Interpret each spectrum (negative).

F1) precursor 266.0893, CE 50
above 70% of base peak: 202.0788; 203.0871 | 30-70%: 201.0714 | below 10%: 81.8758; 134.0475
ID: Ion formula probably C10H12N5O4-. Some main peaks are unassigned, so the spectrum may be mixed. It comes off at 5.0 min.

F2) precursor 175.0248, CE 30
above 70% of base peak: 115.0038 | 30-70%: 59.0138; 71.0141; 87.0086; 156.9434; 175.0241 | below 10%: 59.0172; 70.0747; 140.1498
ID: The ion is C6H7O6-. A better scan would help confirm this. Estimated probability 0.98. It comes off at 5.0 min.
Fragment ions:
  59.0138: C2H3O2- loss of C4H4O4
  71.0141: C3H3O2- loss of C3H4O4
  87.0086: C3H3O3- loss of C3H4O3
  115.0038: C4H3O4- loss of C2H4O2
  175.0241: C6H7O6- precursor

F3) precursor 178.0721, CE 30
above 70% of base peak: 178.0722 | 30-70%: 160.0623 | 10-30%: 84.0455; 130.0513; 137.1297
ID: Ion C6H12NO5-, likely [M-H]- of C6H13NO5; structure open. Estimated probability 0.83. It comes off at 5.0 min.
Possible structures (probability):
  0.37 Tricine, O=C(O)CNC(CO)(CO)CO as [M-H]-
  0.08 N-Lactoyl ethanolamine, CC(O)C(=O)NCCO as [M+HCOO]-
  0.55 none of these
Fragment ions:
  84.0455: C4H6NO- loss of C2H6O4
  130.0513: C5H8NO3- loss of CH4O2
  160.0623: C6H10NO4- loss of H2O
  178.0722: C6H12NO5- precursor

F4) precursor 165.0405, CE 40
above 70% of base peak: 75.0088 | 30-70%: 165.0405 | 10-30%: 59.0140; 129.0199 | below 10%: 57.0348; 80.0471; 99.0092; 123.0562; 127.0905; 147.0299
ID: [M-H]- of C5H10O6, probably Xylonic acid, O=C(O)C(O)C(O)C(O)CO. Class: Organooxygen compounds. Estimated probability 0.75. It comes off at 5.0 min.
Possible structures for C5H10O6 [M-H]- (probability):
  0.75 Xylonic acid, O=C(O)C(O)C(O)C(O)CO
  0.25 none of these
Fragment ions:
  59.0140: C2H3O2- acetate or sugar cross-ring ion
  75.0088: C2H3O3- loss of C3H6O3
  99.0092: C4H3O3- loss of CH6O3
  129.0199: C5H5O4- loss of 2 H2O
  147.0299: C5H7O5- loss of H2O
  165.0405: C5H9O6- precursor

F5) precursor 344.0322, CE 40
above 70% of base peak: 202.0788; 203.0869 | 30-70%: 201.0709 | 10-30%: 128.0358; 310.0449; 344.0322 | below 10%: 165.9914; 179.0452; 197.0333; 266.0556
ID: Mass differences fit H2S to 310.0449. Formula candidates: C16H11FN3OS2- (67% of fragment height); C17H11ClNO5- (68% of fragment height). It comes off at 5.0 min.

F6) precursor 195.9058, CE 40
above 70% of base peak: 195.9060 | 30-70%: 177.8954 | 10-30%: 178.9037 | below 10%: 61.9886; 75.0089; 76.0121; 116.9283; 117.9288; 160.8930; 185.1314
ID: Reads as inorganic or metal-containing ion. Estimated probability 0.80. It comes off at 5.0 min.

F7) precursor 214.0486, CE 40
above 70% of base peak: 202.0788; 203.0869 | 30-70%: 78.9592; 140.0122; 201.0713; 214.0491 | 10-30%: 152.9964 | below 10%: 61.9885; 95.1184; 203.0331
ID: The ion is C5H13NO6P-. Some main peaks are unassigned, so the spectrum may be mixed. It comes off at 5.0 min.

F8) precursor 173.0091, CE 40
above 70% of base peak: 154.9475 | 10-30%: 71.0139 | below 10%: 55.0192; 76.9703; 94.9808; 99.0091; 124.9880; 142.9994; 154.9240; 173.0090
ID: Ion C6H5O6-, likely [M-H]- of C6H6O6; structure open. Some main peaks are unassigned, so the spectrum may be mixed. The spectrum may be mixed. It comes off at 5.0 min.

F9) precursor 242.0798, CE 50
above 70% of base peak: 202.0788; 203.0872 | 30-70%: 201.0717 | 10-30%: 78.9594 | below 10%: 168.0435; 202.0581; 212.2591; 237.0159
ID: Ion formula probably C7H17NO6P-. This spectrum alone may not be enough to confirm it. Some main peaks are unassigned, so the spectrum may be mixed. It comes off at 5.0 min.

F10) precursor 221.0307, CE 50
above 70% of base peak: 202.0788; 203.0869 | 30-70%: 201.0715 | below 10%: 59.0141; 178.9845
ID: Ion formula probably C7H9O8-. This ion alone may not settle the call. Some main peaks are unassigned, so the spectrum may be mixed. The spectrum may be mixed. It comes off at 5.0 min.

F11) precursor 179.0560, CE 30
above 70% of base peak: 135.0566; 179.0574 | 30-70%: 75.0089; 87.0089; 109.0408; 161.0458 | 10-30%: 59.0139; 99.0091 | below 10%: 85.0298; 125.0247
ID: The ion is C6H11O6-. Class: Organooxygen compounds. Estimated probability 1.00. It comes off at 5.0 min.
Fragment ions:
  59.0139: C2H3O2- loss of C4H8O4
  75.0089: C2H3O3- loss of C4H8O3
  85.0298: C4H5O2- loss of C2H6O4
  87.0089: C3H3O3- loss of C3H8O3
  99.0091: C4H3O3- loss of C2H8O3
  125.0247: C6H5O3- loss of 3 H2O
  161.0458: C6H9O5- loss of H2O
  179.0574: C6H11O6- precursor

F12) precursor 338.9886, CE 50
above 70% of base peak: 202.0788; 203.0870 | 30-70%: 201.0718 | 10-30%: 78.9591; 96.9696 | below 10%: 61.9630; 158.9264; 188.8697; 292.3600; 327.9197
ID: Ion formula probably C6H13O12P2-. Some main peaks are unassigned, so the spectrum may be mixed. It comes off at 5.0 min.

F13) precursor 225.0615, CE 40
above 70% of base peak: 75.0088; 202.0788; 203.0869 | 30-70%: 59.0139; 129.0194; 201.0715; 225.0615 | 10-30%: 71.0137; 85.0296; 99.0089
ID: The ion is C7H13O8-. It comes off at 5.1 min.

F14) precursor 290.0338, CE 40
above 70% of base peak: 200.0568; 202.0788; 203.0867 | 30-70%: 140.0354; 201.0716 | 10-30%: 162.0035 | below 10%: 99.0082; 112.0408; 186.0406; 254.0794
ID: Fragments with one fitting formula: 140.0354 C6H6NO3-, 112.0408 C5H6NO2-. It comes off at 5.1 min.

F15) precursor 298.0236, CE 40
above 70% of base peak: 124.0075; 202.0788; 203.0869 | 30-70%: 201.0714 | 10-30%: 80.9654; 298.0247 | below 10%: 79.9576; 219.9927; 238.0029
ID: Likely calcium adduct ion: CaC10H12NO7-. Estimated probability 0.59. It comes off at 5.1 min.

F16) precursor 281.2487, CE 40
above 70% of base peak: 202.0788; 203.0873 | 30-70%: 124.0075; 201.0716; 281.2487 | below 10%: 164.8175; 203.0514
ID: The ion is C18H33O2-. Some main peaks are unassigned, so the spectrum may be mixed. It comes off at 5.1 min.

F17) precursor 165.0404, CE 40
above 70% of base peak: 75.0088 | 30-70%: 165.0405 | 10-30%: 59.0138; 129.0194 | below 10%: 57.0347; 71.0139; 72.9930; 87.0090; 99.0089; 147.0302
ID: [M-H]- of C5H10O6, probably Xylonic acid, O=C(O)C(O)C(O)C(O)CO. Class: Organooxygen compounds. Estimated probability 0.78. It comes off at 5.1 min.
Possible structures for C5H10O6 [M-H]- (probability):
  0.78 Xylonic acid, O=C(O)C(O)C(O)C(O)CO
  0.22 none of these
Fragment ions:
  59.0138: C2H3O2- acetate or sugar cross-ring ion
  75.0088: C2H3O3- loss of C3H6O3
  87.0090: C3H3O3- loss of C2H6O3
  99.0089: C4H3O3- loss of CH6O3
  129.0194: C5H5O4- loss of 2 H2O
  147.0302: C5H7O5- loss of H2O
  165.0405: C5H9O6- precursor

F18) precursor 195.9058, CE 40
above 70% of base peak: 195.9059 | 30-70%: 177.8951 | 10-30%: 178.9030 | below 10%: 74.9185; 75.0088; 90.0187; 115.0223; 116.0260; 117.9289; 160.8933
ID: Reads as inorganic or metal-containing ion. Estimated probability 0.80. It comes off at 5.1 min.

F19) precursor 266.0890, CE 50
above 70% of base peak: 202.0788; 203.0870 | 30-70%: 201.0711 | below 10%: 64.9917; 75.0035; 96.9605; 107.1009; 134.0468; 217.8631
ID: Ion formula probably C10H12N5O4-. Some main peaks are unassigned, so the spectrum may be mixed. The spectrum may be mixed. It comes off at 5.1 min.

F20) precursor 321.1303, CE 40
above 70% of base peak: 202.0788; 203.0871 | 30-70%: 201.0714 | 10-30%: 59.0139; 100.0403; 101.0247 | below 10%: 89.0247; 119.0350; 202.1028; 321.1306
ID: Fragments with one fitting formula: 119.0350 C4H7O4-, 101.0247 C4H5O3-, 100.0403 C4H6NO2-, 89.0247 C3H5O3-, 59.0139 C2H3O2-. It comes off at 5.1 min.

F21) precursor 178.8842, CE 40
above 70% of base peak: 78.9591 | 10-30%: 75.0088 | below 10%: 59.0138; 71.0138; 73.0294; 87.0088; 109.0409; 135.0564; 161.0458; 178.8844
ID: Unassigned. The spectrum may be mixed. It comes off at 5.1 min.

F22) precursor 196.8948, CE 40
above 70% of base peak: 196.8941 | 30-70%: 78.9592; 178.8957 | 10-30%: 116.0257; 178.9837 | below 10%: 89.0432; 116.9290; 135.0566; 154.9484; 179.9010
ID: Reads as inorganic or metal-containing ion. Estimated probability 0.80. It comes off at 5.1 min.

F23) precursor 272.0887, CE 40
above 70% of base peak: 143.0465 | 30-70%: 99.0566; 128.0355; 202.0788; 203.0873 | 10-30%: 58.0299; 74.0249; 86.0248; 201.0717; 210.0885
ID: Tentatively C=C(NC(=O)CCC(N)C(=O)O)C(=O)NCC(=O)O or a related isomer (C10H15N3O6, [M-H]-). Class: Carboxylic acids and derivatives. Estimated probability 0.51. It comes off at 5.1 min.
Possible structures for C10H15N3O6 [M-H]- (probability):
  0.43 C=C(NC(=O)CCC(N)C(=O)O)C(=O)NCC(=O)O
  0.03 CC1C(=O)NCC(=O)ON1C(=O)C(N)CCC(=O)O
  0.54 none of these
Fragment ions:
  58.0299: C2H4NO-
  74.0249: C2H4NO2- loss of C8H10N2O4
  86.0248: C3H4NO2- loss of C7H10N2O4
  99.0566: C4H7N2O- loss of C6H7NO5
  128.0355: C5H6NO3- loss of C5H8N2O3
  143.0465: C5H7N2O3- loss of C5H7NO3
  210.0885: C9H12N3O3- loss of CH2O3

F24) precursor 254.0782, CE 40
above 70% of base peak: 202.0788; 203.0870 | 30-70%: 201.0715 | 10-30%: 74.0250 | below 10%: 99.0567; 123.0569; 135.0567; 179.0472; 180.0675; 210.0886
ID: The ion is C10H12N3O5-. This ion alone may not settle the call. Some main peaks are unassigned, so the spectrum may be mixed. It comes off at 5.1 min.

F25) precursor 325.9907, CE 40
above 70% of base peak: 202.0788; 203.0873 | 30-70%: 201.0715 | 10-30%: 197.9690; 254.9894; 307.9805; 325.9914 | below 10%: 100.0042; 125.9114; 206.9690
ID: Reads as inorganic or metal-containing ion. Estimated probability 0.80. It comes off at 5.1 min.

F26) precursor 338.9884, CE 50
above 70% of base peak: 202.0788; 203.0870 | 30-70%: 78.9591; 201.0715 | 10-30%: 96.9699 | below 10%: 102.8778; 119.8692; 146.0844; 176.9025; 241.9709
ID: Ion formula probably C6H13O12P2-. Some main peaks are unassigned, so the spectrum may be mixed. It comes off at 5.1 min.

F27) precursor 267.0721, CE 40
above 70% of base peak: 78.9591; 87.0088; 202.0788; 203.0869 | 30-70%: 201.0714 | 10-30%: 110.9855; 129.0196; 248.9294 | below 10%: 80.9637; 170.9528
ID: The ion is C9H15O9-. A better scan would help confirm this. Some main peaks are unassigned, so the spectrum may be mixed. It comes off at 5.1 min.

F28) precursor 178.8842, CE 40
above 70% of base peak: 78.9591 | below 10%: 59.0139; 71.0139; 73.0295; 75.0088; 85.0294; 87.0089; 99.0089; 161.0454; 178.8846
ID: No annotation. It comes off at 5.2 min.

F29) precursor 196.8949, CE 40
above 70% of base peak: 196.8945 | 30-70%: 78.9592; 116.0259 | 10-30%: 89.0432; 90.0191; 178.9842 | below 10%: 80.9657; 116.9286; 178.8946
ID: Reads as inorganic or metal-containing ion. Estimated probability 0.80. It comes off at 5.2 min.

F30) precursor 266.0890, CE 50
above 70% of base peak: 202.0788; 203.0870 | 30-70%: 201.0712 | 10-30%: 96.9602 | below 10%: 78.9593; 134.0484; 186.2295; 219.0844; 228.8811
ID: Ion formula probably C10H12N5O4-. Some main peaks are unassigned, so the spectrum may be mixed. It comes off at 5.2 min.

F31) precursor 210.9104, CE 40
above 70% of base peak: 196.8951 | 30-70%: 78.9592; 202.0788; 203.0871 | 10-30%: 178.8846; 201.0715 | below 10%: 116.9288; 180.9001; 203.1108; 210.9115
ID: Reads as inorganic or metal-containing ion. Estimated probability 0.80. It comes off at 5.2 min.

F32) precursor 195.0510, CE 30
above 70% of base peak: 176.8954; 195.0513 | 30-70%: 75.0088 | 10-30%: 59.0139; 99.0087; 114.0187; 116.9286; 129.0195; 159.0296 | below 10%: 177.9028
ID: The ion is C6H11O7-. A better scan would help confirm this. The spectrum may be mixed. It comes off at 5.2 min.

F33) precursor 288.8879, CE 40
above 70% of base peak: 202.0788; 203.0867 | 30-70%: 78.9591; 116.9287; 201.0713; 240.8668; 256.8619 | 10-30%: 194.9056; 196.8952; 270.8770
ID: Reads as inorganic or metal-containing ion. Estimated probability 0.80. It comes off at 5.2 min.

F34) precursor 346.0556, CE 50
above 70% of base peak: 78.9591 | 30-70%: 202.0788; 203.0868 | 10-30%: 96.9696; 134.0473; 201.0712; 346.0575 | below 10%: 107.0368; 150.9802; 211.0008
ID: Tentatively adenosine 5'-monophosphate, Nc1ncnc2c1ncn2C1OC(COP(=O)(O)O)C(O)C1O (C10H14N5O7P, [M-H]-). Estimated probability 0.53. It comes off at 5.2 min.
Possible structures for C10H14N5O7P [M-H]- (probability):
  0.53 adenosine 5'-monophosphate, Nc1ncnc2c1ncn2C1OC(COP(=O)(O)O)C(O)C1O
  0.06 3'-AMP, Nc1ncnc2c1ncn2C1OC(CO)C(OP(=O)(O)O)C1O
  0.05 2'-Adenylic acid, Nc1ncnc2c1ncn2C1OC(CO)C(O)C1OP(=O)(O)O
  0.04 9-(5-O-phosphono-ribofuranosyl)-9H-purin-2-amine, Nc1ncc2ncn(C3OC(COP(=O)(O)O)C(O)C3O)c2n1
  0.32 none of these
Fragment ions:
  78.9591: O3P-
  96.9696: H2O4P-
  134.0473: C5H4N5-
  346.0575: C10H13N5O7P- precursor

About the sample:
Instrument: Thermo Orbitrap Exploris 120
Preparation in this study: Colon (25 mg) homogenised in cold 80% methanol, dried, reconstituted; HILIC ( Premier ZHILIC) on Orbitrap Exploris 120, negative ESI, m/z 70-1050, pooled QC runs.
Run type: pooled QC
Sample: chromatography: HILIC; Premier ZHILIC column (2.1 × 100 mm, 1.7 μm); material: Colon
Study: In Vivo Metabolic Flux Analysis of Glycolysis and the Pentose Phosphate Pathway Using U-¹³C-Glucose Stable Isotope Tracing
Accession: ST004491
